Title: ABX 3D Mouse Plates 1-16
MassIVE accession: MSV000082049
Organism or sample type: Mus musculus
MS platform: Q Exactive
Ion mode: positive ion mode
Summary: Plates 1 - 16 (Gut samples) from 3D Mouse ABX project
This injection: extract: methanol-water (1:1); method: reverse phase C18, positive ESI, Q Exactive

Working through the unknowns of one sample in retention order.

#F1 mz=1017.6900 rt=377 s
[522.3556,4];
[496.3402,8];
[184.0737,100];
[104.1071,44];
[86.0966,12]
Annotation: Fragments with one fitting formula: 104.1071 C5H14NO+, 86.0966 C5H12N+. Often a marker: 104.1071 (choline); isomers are possible.

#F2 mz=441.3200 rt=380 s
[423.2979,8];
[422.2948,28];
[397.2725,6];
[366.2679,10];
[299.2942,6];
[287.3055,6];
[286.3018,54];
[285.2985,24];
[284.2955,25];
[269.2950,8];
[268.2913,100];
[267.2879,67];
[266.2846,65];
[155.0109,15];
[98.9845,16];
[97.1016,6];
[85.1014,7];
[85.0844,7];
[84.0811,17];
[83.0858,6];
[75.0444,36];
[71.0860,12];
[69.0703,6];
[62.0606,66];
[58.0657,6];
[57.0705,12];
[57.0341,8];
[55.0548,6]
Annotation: Fragments with one fitting formula: 97.1016 C7H13+, 85.1014 C6H13+, 84.0811 C5H10N+, 83.0858 C6H11+, 75.0444 C3H7O2+, 71.0860 C5H11+, 69.0703 C5H9+, 62.0606 C2H8NO+, 58.0657 C3H8N+, 57.0705 C4H9+, 57.0341 C3H5O+, 55.0548 C4H7+. Often a marker: 84.0811 (lysine or pipecolate immonium); isomers are possible.

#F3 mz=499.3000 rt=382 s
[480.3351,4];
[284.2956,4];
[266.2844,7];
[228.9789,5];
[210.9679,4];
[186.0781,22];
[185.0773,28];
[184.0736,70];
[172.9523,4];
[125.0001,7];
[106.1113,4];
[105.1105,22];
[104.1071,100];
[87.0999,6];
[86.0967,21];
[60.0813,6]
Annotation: Fragments with one fitting formula: 104.1071 C5H14NO+, 86.0967 C5H12N+, 60.0813 C3H10N+. Often a marker: 104.1071 (choline); isomers are possible.

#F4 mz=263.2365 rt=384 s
[263.2372,100] = precursor;
[245.2266,47] = C18H29+ loss of H2O;
[189.1641,6] = C14H21+ loss of C4H10O;
[175.1486,11] = C13H19+ loss of C5H12O;
[163.1482,13] = C12H19+ loss of C6H12O;
[161.1328,16] = C12H17+ loss of C6H14O;
[149.1328,19] = C11H17+ loss of C7H14O;
[147.1170,16] = C11H15+ loss of C7H16O;
[137.1324,7] = C10H17+ loss of C8H14O;
[135.1170,21] = C10H15+ loss of C8H16O;
[133.1014,17] = C10H13+ loss of C8H18O;
[123.1170,20] = C9H15+ loss of C9H16O;
[121.1014,28] = C9H13+ loss of C9H18O;
[119.0857,15] = C9H11+ loss of C9H20O;
[109.1014,41] = C8H13+ loss of C10H18O;
[107.0856,17] = C8H11+ loss of C10H20O;
[105.0700,10] = C8H9+ loss of C10H22O;
[97.1013,8] = C7H13+ loss of C11H18O;
[95.0857,72] = C7H11+ loss of C11H20O;
[93.0700,19] = C7H9+ loss of C11H22O;
[91.0544,6] = C7H7+ loss of C11H24O;
[83.0858,11] = C6H11+ loss of C12H20O;
[81.0702,62] = C6H9+ loss of C12H22O;
[79.0546,10] = C6H7+ loss of C12H24O;
[71.0859,7] = C5H11+ loss of C13H20O;
[69.0703,12] = C5H9+ loss of C13H22O;
[67.0547,36] = C5H7+ loss of C13H24O;
[57.0705,11] = C4H9+
Annotation: Ion formula C18H31O+; adduct and structure open. Class: Fatty Acyls. Estimated probability 1.00.

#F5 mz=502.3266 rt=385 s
[502.3288,11] = precursor;
[459.2500,5];
[444.2575,5];
[443.2542,52] = C21H41NaO6P+ loss of C3H9N;
[146.9820,4];
[104.1072,100] = C5H14NO+;
[86.0967,22] = C5H12N+
Annotation: Ion C24H50NNaO6P+, likely [M+Na]+ of C24H50NO6P; structure open. Class: Glycerophospholipids. Estimated probability 1.00.

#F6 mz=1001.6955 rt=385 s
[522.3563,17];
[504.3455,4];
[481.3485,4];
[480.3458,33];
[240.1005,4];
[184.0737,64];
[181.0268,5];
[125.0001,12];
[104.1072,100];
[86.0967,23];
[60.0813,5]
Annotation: Fragments with one fitting formula: 104.1072 C5H14NO+, 86.0967 C5H12N+. Often a marker: 104.1072 (choline); isomers are possible.

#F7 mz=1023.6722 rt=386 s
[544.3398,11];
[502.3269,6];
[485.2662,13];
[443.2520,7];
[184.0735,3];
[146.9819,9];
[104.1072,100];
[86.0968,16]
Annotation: Fragments with one fitting formula: 104.1072 C5H14NO+, 86.0968 C5H12N+. Often a marker: 104.1072 (choline); isomers are possible.

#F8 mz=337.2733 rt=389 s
[337.2750,68] = precursor;
[335.1687,11];
[333.1537,6];
[319.2647,12] = C21H35O2+ loss of H2O;
[319.1968,10];
[313.2030,7];
[263.2370,5] = C18H31O+ loss of C3H6O2;
[135.1175,7] = C10H15+;
[123.1166,6] = C9H15+;
[123.0443,100] = C7H7O2+;
[121.1013,10] = C9H13+;
[119.0854,6] = C9H11+;
[109.1014,23] = C8H13+;
[107.0859,5] = C8H11+;
[105.0704,5] = C8H9+;
[104.1070,9];
[97.1014,7] = C7H13+;
[95.0858,56] = C7H11+;
[93.0702,19] = C7H9+;
[91.0544,8] = C7H7+;
[83.0856,27] = C6H11+;
[81.0702,64] = C6H9+;
[79.0548,7] = C6H7+;
[69.0703,30] = C5H9+;
[67.0547,34] = C5H7+;
[57.0704,9] = C4H9+;
[55.0549,19] = C4H7+
Annotation: Tentatively the lipid MG 18:2 (C21H38O4, [M+H-H2O]+). This scan alone may not settle the call. Estimated probability 0.57.

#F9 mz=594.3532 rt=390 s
[594.3569,3] = precursor;
[536.2843,4];
[535.2809,23] = C27H45NaO7P+ loss of C3H9N;
[146.9820,16] = C2H5NaO4P+;
[104.1072,100] = C5H14NO+;
[86.0967,21] = C5H12N+
Annotation: Tentatively the lipid LPC 22:4 (C30H54NO7P, [M+Na]+). Estimated probability 0.62.

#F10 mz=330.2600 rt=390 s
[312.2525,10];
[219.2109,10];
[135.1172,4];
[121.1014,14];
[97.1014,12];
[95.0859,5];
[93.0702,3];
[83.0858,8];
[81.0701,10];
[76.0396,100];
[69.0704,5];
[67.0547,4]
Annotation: Fragments with one fitting formula: 121.1014 C9H13+, 97.1014 C7H13+, 83.0858 C6H11+, 81.0701 C6H9+, 76.0396 C2H6NO2+.

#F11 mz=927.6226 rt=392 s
[782.0820,7];
[570.0442,6];
[465.3158,6];
[464.3153,100];
[446.3056,35];
[390.2751,5];
[381.3211,5];
[314.8263,5];
[310.3104,73] = C20H40NO+;
[292.3002,87] = C20H38N+;
[238.8097,5];
[155.0100,5];
[120.0806,7] = C8H10N+;
[104.1069,34] = C5H14NO+;
[100.9417,5];
[95.0858,10] = C7H11+;
[86.0967,22] = C5H12N+;
[84.0811,12] = C5H10N+;
[84.0445,8] = C4H6NO+;
[81.0703,5] = C6H9+;
[79.9279,4];
[72.0813,12] = C4H10N+;
[70.0656,12] = C4H8N+;
[56.0500,6] = C3H6N+
Annotation: Tentative composition C46H93N2O12P2+. Estimated probability 0.54.

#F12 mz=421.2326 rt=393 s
[421.2332,100] = precursor;
[369.1980,2];
[351.1863,11];
[335.4154,2];
[333.1755,4];
[327.6820,2];
[321.1442,24] = C12H27NaO6P+ loss of C6H12O;
[266.2824,2];
[221.0552,8] = C6H15NaO5P+;
[214.8015,2];
[207.2352,2];
[204.0083,2];
[203.0449,8] = C6H13NaO4P+;
[184.0739,11] = C9H12O4+•;
[173.0217,2];
[155.0107,7];
[146.9820,40] = C2H5NaO4P+;
[104.1071,15];
[98.9845,8];
[95.0853,2] = C7H11+;
[87.0239,2];
[81.0702,3] = C6H9+;
[69.0705,2] = C5H9+;
[63.0782,1];
[50.9338,2]
Annotation: [M+Na]+ of C18H39O7P; probably Tri(butoxyethyl)phosphate, CCCCOCCOP(=O)(OCCOCCCC)OCCOCCCC or a near isomer. Class: Organic phosphoric acids and derivatives. This scan alone may not settle the call. Estimated probability 0.84.
Ranked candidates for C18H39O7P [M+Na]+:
- 42% Tri(butoxyethyl)phosphate, CCCCOCCOP(=O)(OCCOCCCC)OCCOCCCC
- 5% 2-[2-(2-dodecoxyethoxy)ethoxy]ethyl dihydrogen phosphate, CCCCCCCCCCCCOCCOCCOCCOP(=O)(O)O
- 53% something else

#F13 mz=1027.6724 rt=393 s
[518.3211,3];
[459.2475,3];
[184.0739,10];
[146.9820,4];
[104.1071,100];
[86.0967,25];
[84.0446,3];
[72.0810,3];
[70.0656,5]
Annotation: Fragments with one fitting formula: 104.1071 C5H14NO+, 86.0967 C5H12N+. Often a marker: 104.1071 (choline); isomers are possible.

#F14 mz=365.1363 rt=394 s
[365.1372,69] = precursor;
[347.2584,39];
[236.8506,5];
[186.0782,4];
[123.0443,100] = C7H7O2+;
[104.1071,8];
[95.0858,7] = C7H11+;
[83.0858,5] = C6H11+;
[69.0703,4];
[57.0704,4] = C4H9+;
[55.0547,4] = C4H7+
Annotation: Ion C20H22NaO5+, likely [M+Na]+ of C20H22O5; structure open. Estimated probability 0.72.
Ranked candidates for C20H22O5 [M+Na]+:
- 10% 2,6-bis[(3,4-dihydroxyphenyl)methyl]cyclohexan-1-one, O=C1C(Cc2ccc(O)c(O)c2)CCCC1Cc1ccc(O)c(O)c1
- 90% something else

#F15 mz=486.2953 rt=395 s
[443.2536,100] = C21H41NaO6P+ loss of C2H5N;
[314.2786,25];
[313.2739,81] = C19H37O3+ loss of C4H9NNaO3P;
[243.8908,5];
[230.9978,4];
[179.9082,4];
[176.9928,39] = C3H7NaO5P+;
[155.0108,9];
[146.9821,6] = C2H5NaO4P+;
[145.9985,5] = C2H6NNaO3P+;
[120.9665,5];
[117.0226,4];
[109.1016,5] = C8H13+;
[98.9846,6];
[95.0857,7] = C7H11+;
[89.9227,3];
[85.1015,4] = C6H13+;
[81.0702,7] = C6H9+;
[71.0860,5] = C5H11+;
[69.0703,7] = C5H9+;
[68.0094,3];
[57.0705,10] = C4H9+
Annotation: Likely the lipid LPE O-18:2 (C23H46NO6P, [M+Na]+). Estimated probability 0.82.

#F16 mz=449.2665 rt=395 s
[449.2667,29] = precursor;
[314.2765,6];
[313.2737,57] = C19H37O3+ loss of C3H5O4P;
[211.0372,11] = C6H12O6P+;
[193.0263,14] = C6H10O5P+;
[155.0107,100] = C3H8O5P+;
[137.0001,82] = C3H6O4P+;
[123.1171,4] = C9H15+;
[109.1015,11] = C8H13+;
[98.9843,39] = H4O4P+;
[97.1013,7] = C7H13+;
[95.0858,19] = C7H11+;
[85.1015,14] = C6H13+;
[83.0858,12] = C6H11+;
[81.0701,13] = C6H9+;
[71.0859,27] = C5H11+;
[69.0704,6] = C5H9+;
[67.0546,6] = C5H7+;
[57.0704,27] = C4H9+;
[57.0340,19] = C3H5O+
Annotation: Ion C22H42O7P+, likely [M+H]+ of C22H41O7P; structure open. Another ion of the same compound would help confirm this. Estimated probability 0.78.

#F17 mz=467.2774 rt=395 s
[449.2661,7] = C22H42O7P+ loss of H2O;
[314.2777,10];
[313.2738,100] = C19H37O3+ loss of C3H7O5P;
[312.3172,4];
[294.3069,4];
[239.2369,5] = C16H31O+;
[155.0107,65] = C3H8O5P+;
[136.9999,6] = C3H6O4P+;
[123.1170,4] = C9H15+;
[109.1014,10] = C8H13+;
[98.9842,21] = H4O4P+;
[97.1011,8] = C7H13+;
[95.0856,19] = C7H11+;
[85.1014,15] = C6H13+;
[83.0858,10] = C6H11+;
[81.0701,12] = C6H9+;
[71.0860,24] = C5H11+;
[69.0704,6] = C5H9+;
[67.0547,6] = C5H7+;
[62.0604,5];
[57.0705,27] = C4H9+;
[57.0341,6] = C3H5O+;
[55.0548,3]
Annotation: Tentative composition C22H44O8P+. Class: Glycerophospholipids. Estimated probability 0.68.

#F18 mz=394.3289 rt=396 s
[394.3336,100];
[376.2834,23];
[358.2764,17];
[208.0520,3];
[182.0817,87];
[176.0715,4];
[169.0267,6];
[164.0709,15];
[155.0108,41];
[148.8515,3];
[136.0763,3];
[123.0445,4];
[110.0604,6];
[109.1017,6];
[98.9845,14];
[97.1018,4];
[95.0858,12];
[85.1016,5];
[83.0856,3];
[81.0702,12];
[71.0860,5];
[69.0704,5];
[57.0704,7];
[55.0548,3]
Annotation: Fragments with one fitting formula: 123.0445 C7H7O2+, 110.0604 C6H8NO+, 109.1017 C8H13+, 97.1018 C7H13+, 95.0858 C7H11+, 85.1016 C6H13+, 81.0702 C6H9+, 71.0860 C5H11+, 69.0704 C5H9+, 57.0704 C4H9+.

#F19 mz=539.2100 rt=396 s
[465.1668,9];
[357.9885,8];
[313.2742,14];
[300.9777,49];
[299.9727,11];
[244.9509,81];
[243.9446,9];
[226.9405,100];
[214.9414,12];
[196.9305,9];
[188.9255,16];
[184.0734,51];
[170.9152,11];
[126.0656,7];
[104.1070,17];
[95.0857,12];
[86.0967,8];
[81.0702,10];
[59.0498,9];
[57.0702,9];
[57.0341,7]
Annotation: Fragments with one fitting formula: 104.1070 C5H14NO+, 95.0857 C7H11+, 86.0967 C5H12N+, 81.0702 C6H9+, 59.0498 C3H7O+, 57.0702 C4H9+, 57.0341 C3H5O+. Often a marker: 104.1070 (choline); isomers are possible.
